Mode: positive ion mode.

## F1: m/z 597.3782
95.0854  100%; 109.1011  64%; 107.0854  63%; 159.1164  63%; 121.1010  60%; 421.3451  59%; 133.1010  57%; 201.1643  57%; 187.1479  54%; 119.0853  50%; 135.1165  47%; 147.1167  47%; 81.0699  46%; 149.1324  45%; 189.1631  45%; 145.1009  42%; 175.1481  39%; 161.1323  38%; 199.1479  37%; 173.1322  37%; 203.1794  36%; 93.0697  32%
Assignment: Neutral losses: C6H8O6 to 421.3451. Low-mass fragments fit 173.1322 C13H17+, 161.1323 C12H17+, 159.1164 C12H15+, 149.1324 C11H17+, 147.1167 C11H15+, 145.1009 C11H13+, 135.1165 C10H15+, 133.1010 C10H13+, 121.1010 C9H13+, 119.0853 C9H11+, 109.1011 C8H13+, 107.0854 C8H11+, 95.0854 C7H11+, 93.0697 C7H9+, 81.0699 C6H9+. RT 287 s.

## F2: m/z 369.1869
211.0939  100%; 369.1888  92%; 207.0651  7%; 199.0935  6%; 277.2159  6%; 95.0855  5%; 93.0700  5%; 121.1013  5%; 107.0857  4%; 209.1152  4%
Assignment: Ranked ion formulas (unconfirmed): C17H30NaO7+ 0.08. RT 287 s.

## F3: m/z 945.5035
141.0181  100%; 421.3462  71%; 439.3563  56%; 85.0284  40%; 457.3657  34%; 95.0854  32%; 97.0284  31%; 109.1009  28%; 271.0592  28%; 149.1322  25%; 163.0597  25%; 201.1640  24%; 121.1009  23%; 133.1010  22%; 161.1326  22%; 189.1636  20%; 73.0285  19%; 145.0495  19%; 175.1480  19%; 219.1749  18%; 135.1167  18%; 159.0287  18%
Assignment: Low-mass fragments fit 161.1326 C12H17+, 149.1322 C11H17+, 145.0495 C6H9O4+, 135.1167 C10H15+, 133.1010 C10H13+, 121.1009 C9H13+, 109.1009 C8H13+, 97.0284 C5H5O2+, 95.0854 C7H11+, 85.0284 C4H5O2+, 73.0285 C3H5O2+. RT 287 s.

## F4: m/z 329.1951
95.0854  100% (C7H11+); 125.0960  61% (C8H13O+); 189.1119  57% (C9H17O4+); 97.1011  53% (C7H13+); 67.0545  20% (C5H7+); 123.0804  19% (C8H11O+); 55.0547  18% (C4H7+); 141.0907  16% (C8H13O2+); 107.0855  15% (C8H11+); 81.0700  15% (C6H9+); 83.0856  15% (C6H11+); 171.1017  8% (C9H15O3+); 93.0696  8% (C7H9+); 79.0544  8% (C6H7+); 135.0802  7% (C9H11O+); 153.0905  6% (C9H13O2+); 329.1953  6% (precursor); 69.0701  5% (C5H9+); 69.0338  4% (C4H5O+); 143.1065  4% (C8H15O2+)
Assignment: C17H29O6+; most likely C17H28O6 as [M+H]+. No structure assigned. RT 288 s.

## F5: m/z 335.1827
335.1818  100% (precursor); 317.2083  20%; 95.0854  11% (C7H11+); 81.0699  8% (C6H9+); 93.0699  7% (C7H9+); 146.0601  6%; 109.1011  6% (C8H13+); 107.0854  3% (C8H11+); 67.0545  3% (C5H7+); 133.1010  3% (C10H13+); 105.0697  3% (C8H9+); 135.1164  2% (C10H15+); 57.0340  2% (C3H5O+); 79.0544  2% (C6H7+); 147.1165  2% (C11H15+); 119.0854  2% (C9H11+); 91.0541  2% (C7H7+); 131.0851  2% (C10H11+); 149.1321  2% (C11H17+); 121.1010  2% (C9H13+); 69.0701  1% (C5H9+); 240.2739  1%
Assignment: Ion formula probably C17H28NaO5+. This scan alone may not settle the call. RT 289 s.

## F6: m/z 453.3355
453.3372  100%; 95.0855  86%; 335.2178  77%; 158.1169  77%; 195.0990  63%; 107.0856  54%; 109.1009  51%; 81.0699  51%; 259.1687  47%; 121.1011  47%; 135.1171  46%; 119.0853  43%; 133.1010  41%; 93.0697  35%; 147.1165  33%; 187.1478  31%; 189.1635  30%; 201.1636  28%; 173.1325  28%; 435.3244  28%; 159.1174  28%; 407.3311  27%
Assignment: Neutral losses: H2O to 435.3244, CH2O2 to 407.3311. Low-mass fragments fit 173.1325 C13H17+, 147.1165 C11H15+, 135.1171 C10H15+, 133.1010 C10H13+, 121.1011 C9H13+, 119.0853 C9H11+, 109.1009 C8H13+, 107.0856 C8H11+, 95.0855 C7H11+, 93.0697 C7H9+, 81.0699 C6H9+. RT 289 s.

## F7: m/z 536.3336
184.0732  100% (C5H15NO4P+); 104.1069  89% (C5H14NO+); 86.0964  23% (C5H12N+); 124.9998  8% (C2H6O4P+); 536.3346  8% (precursor); 60.0812  6% (C3H10N+)
Assignment: Tentatively the lipid LPC 18:2;O (C26H50NO8P, [M+H]+). RT 289 s.

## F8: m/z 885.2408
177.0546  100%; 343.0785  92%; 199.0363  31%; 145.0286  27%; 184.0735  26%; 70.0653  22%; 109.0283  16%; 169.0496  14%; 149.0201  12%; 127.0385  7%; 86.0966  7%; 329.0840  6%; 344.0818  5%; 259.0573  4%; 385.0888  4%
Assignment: Low-mass fragments fit 109.0283 C6H5O2+, 86.0966 C5H12N+, 70.0653 C4H8N+. Commonly read as 70.0653 (proline immonium), though other structures fit. RT 289 s.

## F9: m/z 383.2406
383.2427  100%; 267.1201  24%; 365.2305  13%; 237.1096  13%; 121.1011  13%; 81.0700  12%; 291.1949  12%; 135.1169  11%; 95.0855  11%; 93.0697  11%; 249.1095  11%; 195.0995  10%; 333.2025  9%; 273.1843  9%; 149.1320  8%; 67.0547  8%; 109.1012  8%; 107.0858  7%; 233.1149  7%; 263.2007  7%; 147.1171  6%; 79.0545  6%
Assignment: Neutral losses: H2O to 365.2305. Low-mass fragments fit 149.1320 C11H17+, 147.1171 C11H15+, 135.1169 C10H15+, 121.1011 C9H13+, 109.1012 C8H13+, 107.0858 C8H11+, 95.0855 C7H11+, 93.0697 C7H9+, 81.0700 C6H9+, 79.0545 C6H7+, 67.0547 C5H7+. RT 289 s.

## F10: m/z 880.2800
177.0545  100% (C10H9O3+); 109.0284  20% (C6H5O2+); 184.0730  18% (C9H12O4+•); 169.0492  17% (C8H9O4+); 70.0653  16%; 145.0280  15% (C9H5O2+); 127.0386  11% (C6H7O3+); 97.0283  4% (C5H5O2+)
Assignment: Tentatively COc1cc(C=CC(=O)OCC2OC(COC(C)=O)(OC3OC(COC(C)=O)C(O)C(OC(C)=O)C3OC(C)=O)C(OC(=O)C=Cc3ccc(O)c(OC)c3)C2O)ccc1O or a related isomer (C40H46O21, [M+NH4]+). RT 290 s.
Possible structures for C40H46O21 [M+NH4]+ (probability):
  0.30 COc1cc(C=CC(=O)OCC2OC(COC(C)=O)(OC3OC(COC(C)=O)C(OC(C)=O)C(O)C3OC(C)=O)C(OC(=O)C=Cc3ccc(O)c(OC)c3)C2O)ccc1O
  0.19 COc1cc(C=CC(=O)OCC2OC(COC(C)=O)(OC3OC(COC(C)=O)C(O)C(OC(C)=O)C3OC(C)=O)C(OC(=O)C=Cc3ccc(O)c(OC)c3)C2O)ccc1O
  0.09 COc1cc(C=CC(=O)OCC2OC(COC(C)=O)(OC3OC(COC(C)=O)C(OC(C)=O)C(OC(C)=O)C3O)C(OC(=O)C=Cc3ccc(O)c(OC)c3)C2O)ccc1O
  0.42 not listed

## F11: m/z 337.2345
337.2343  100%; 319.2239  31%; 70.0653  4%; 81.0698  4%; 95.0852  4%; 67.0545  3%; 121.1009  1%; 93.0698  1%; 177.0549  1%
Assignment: Neutral losses: H2O to 319.2239. Low-mass fragments fit 95.0852 C7H11+, 81.0698 C6H9+, 70.0653 C4H8N+, 67.0545 C5H7+. RT 291 s.

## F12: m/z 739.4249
85.0284  100% (C4H5O2+); 253.1945  42% (C19H25+); 71.0493  39% (C4H7O+); 129.0543  38% (C6H9O3+); 157.1011  21% (C12H13+); 271.2061  12% (C19H27O+); 109.1012  11% (C8H13+); 147.0646  11% (C6H11O4+); 111.0439  10% (C6H7O2+); 127.0388  9% (C6H7O3+); 147.1165  9% (C11H15+); 57.0339  9% (C3H5O+); 85.0647  9% (C5H9O+); 70.0653  7%; 83.0491  7% (C5H7O+); 145.0494  7% (C6H9O4+); 69.0338  7% (C4H5O+); 113.0596  7% (C6H9O2+); 159.1166  6% (C12H15+); 97.0284  6% (C5H5O2+); 121.1010  6% (C9H13+); 133.1007  5% (C10H13+)
Assignment: Tentatively CC1OC(OC2C(OC3CCC4(C)C(=CCC5C4CCC4(C)C5CC5OC6(CCC(CO)CO6)C(C)C54)C3)OC(CO)C(O)C2O)C(O)C(O)C1O or a related isomer (C39H62O13, [M+H]+). RT 291 s.

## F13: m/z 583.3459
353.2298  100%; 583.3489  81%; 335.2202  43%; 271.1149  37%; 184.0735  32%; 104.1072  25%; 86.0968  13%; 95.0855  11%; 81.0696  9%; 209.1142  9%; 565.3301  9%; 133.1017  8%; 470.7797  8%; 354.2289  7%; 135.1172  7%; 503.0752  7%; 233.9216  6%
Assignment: Low-mass fragments fit 135.1172 C10H15+, 133.1017 C10H13+, 104.1072 C5H14NO+, 95.0855 C7H11+, 86.0968 C5H12N+, 81.0696 C6H9+. Commonly read as 104.1072 (choline), though other structures fit. RT 292 s.

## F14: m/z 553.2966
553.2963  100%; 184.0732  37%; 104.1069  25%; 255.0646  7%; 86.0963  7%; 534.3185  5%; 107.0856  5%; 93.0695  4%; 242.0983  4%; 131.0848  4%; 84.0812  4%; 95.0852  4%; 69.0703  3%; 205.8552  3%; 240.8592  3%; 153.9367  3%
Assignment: Low-mass fragments fit 131.0848 C10H11+, 107.0856 C8H11+, 104.1069 C5H14NO+, 95.0852 C7H11+, 93.0695 C7H9+, 86.0963 C5H12N+, 84.0812 C5H10N+, 69.0703 C5H9+. Commonly read as 104.1069 (choline), though other structures fit. RT 293 s.

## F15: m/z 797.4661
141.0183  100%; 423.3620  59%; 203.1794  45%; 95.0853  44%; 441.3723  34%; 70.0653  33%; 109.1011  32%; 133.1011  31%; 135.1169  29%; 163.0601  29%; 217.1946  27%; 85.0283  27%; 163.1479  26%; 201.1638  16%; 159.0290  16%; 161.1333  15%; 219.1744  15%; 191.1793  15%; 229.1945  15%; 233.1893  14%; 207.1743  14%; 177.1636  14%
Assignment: Low-mass fragments fit 163.1479 C12H19+, 163.0601 C6H11O5+, 141.0183 C6H5O4+, 135.1169 C10H15+, 133.1011 C10H13+, 109.1011 C8H13+, 95.0853 C7H11+, 85.0283 C4H5O2+, 70.0653 C4H8N+. Commonly read as 163.0601 (hexose oxonium), 70.0653 (proline immonium), though other structures fit. RT 296 s.

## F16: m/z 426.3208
126.0912  100%; 226.1802  53% (C13H24NO2+); 394.2951  30% (C23H40NO4+ (loss of CH4O)); 283.1890  30% (C16H27O4+); 293.2106  27% (C18H29O3+); 426.3214  22% (precursor); 130.0863  21%; 84.0809  20%; 86.0965  20%; 95.0854  19% (C7H11+); 267.1746  13%; 81.0703  12% (C6H9+); 107.0858  11% (C8H11+); 109.1014  11% (C8H13+); 121.1015  11% (C9H13+); 119.0857  8% (C9H11+); 128.1069  8%; 83.0859  8% (C6H11+); 135.1172  8% (C10H15+); 132.1021  7%; 133.1014  7% (C10H13+); 97.1013  7% (C7H13+)
Assignment: Ion formula C24H44NO5+; adduct and structure open. This scan alone may not settle the call. RT 296 s.

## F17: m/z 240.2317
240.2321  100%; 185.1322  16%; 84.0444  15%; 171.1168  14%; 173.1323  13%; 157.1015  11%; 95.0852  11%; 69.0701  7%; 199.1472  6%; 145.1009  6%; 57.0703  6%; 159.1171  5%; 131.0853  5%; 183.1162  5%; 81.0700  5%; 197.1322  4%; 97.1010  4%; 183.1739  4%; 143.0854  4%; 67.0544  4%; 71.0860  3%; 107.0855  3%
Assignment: Ion formula probably C15H30NO+. This scan alone may not settle the call. RT 297 s.

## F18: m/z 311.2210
293.2094  100%; 95.0855  71% (C7H11+); 109.1011  55% (C8H13+); 67.0545  52% (C5H7+); 81.0700  51% (C6H9+); 275.1992  47% (C18H27O2+ (loss of 2 H2O)); 93.0699  47% (C7H9+); 151.1116  46% (C10H15O+); 139.1115  45% (C9H15O+); 83.0856  38% (C6H11+); 111.0803  36% (C7H11O+); 71.0858  36% (C5H11+); 99.0803  36% (C6H11O+); 107.0855  34% (C8H11+); 55.0547  34% (C4H7+); 125.0957  33% (C8H13O+); 155.1064  31% (C9H15O2+); 121.1010  30% (C9H13+); 79.0543  30% (C6H7+); 165.1274  26% (C11H17O+); 119.0854  26% (C9H11+); 133.1010  25% (C10H13+)
Assignment: Ion formula C18H31O4+; adduct and structure open. RT 297 s.

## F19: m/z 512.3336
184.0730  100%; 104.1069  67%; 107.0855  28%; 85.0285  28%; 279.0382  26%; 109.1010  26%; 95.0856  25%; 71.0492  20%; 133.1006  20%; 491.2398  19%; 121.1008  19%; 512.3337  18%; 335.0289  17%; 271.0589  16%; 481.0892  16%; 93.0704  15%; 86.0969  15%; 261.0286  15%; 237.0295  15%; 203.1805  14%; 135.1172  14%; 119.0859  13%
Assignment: Low-mass fragments fit 135.1172 C10H15+, 133.1006 C10H13+, 121.1008 C9H13+, 119.0859 C9H11+, 109.1010 C8H13+, 107.0855 C8H11+, 104.1069 C5H14NO+, 95.0856 C7H11+, 93.0704 C7H9+, 86.0969 C5H12N+, 85.0285 C4H5O2+, 71.0492 C4H7O+. Commonly read as 104.1069 (choline), though other structures fit. Ranked ion formulas (unconfirmed): C24H51NO8P+ 0.45. RT 298 s.

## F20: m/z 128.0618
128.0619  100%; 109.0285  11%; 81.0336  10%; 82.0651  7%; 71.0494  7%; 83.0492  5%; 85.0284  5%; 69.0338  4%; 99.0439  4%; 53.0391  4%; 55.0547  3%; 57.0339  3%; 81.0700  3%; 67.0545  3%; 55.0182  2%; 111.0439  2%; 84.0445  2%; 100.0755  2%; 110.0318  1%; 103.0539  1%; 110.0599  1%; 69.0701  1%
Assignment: Low-mass fragments fit 67.0545 C5H7+, 53.0391 C4H5+. RT 299 s.

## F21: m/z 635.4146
141.0180  100% (C6H5O4+); 95.0854  54% (C7H11+); 203.1793  50% (C15H23+); 109.1010  47% (C8H13+); 423.3614  45% (C30H47O+); 163.1479  34% (C12H19+); 135.1166  33% (C10H15+); 121.1010  30% (C9H13+); 149.1324  29% (C11H17+); 189.1635  29% (C14H21+); 107.0853  27% (C8H11+); 161.1323  27% (C12H17+); 175.1479  25% (C13H19+); 177.1636  24% (C13H21+); 201.1633  24% (C15H21+); 119.0853  21% (C9H11+); 441.3720  21% (C30H49O2+); 147.1166  20% (C11H15+); 229.1952  20% (C17H25+); 217.1945  20% (C16H25+); 215.1793  20% (C16H23+); 81.0699  19% (C6H9+)
Assignment: C36H59O9+; most likely C36H58O9 as [M+H]+. No structure assigned. RT 301 s.
Possible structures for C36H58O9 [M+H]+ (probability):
  0.17 soyasapogenol B 3-O-beta-glucuronide, CC1(C)CC(O)C2(C)CCC3(C)C(=CCC4C5(C)CCC(OC6OC(C(=O)O)C(O)C(O)C6O)C(C)(CO)C5CCC43C)C2C1
  0.83 not listed

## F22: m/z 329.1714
329.1705  100% (precursor); 81.0699  29% (C6H9+); 95.0854  25% (C7H11+); 109.1010  22% (C8H13+); 93.0699  21% (C7H9+); 121.1010  18% (C9H13+); 275.1998  10%; 111.0806  10% (C7H11O+); 107.0854  9% (C8H11+); 125.0957  8% (C8H13O+); 67.0546  7% (C5H7+); 149.1324  7% (C11H17+); 79.0543  7% (C6H7+); 69.0700  6% (C5H9+); 105.0704  6% (C8H9+); 131.0848  6% (C10H11+); 135.1166  6% (C10H15+); 119.0854  6% (C9H11+); 276.9102  6%; 159.1167  6% (C12H15+); 139.1113  5% (C9H15O+); 99.0803  5% (C6H11O+)
Assignment: Ion formula probably C18H26NaO4+. RT 302 s.

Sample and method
Source given for the study: C57BL/6N
MS platform: Q Exactive
Preparation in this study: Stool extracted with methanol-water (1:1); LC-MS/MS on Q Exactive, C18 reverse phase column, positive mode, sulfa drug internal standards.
This injection: method: C18 reverse phase, positive mode, Q Exactive; time: pre sleep deprivation; material: control food; latitude and longitude as deposited: 42.06 N, 87.67 W; extract: methanol-water (1:1)
Study: ONR Primary - Stool
MassIVE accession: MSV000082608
